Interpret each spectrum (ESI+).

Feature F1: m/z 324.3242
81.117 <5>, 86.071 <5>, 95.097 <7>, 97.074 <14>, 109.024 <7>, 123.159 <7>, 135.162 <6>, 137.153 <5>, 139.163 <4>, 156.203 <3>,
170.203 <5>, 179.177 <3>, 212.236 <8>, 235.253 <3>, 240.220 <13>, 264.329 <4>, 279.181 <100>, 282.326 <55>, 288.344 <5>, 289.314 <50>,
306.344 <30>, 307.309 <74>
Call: Best ion formula, uncertain: C21H42NO+. A better scan would help confirm this. Eluted at 34.5 min.

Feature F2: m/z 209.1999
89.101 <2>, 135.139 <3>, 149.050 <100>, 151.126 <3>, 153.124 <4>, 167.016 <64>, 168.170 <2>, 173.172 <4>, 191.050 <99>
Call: Best ion formula, uncertain: C13H25N2+. A better scan would help confirm this. Some main peaks are unassigned, so the spectrum may be mixed. Eluted at 34.5 min.

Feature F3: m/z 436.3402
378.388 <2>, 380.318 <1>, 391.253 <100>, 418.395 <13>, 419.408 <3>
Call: Best ion formula, uncertain: C26H46NO4+. Some main peaks are unassigned, so the spectrum may be mixed. Eluted at 34.5 min.

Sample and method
Source: Homo sapiens
Instrument: LTQ Orbitrap Velos
Preparation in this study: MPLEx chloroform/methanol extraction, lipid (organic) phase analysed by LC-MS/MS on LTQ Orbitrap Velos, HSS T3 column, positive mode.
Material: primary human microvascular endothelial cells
Extract: MPLEx chloroform phase (lipids)
Treatment: icMERS-CoV infection
Method: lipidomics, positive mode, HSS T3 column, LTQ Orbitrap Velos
Time: 24 h
Project: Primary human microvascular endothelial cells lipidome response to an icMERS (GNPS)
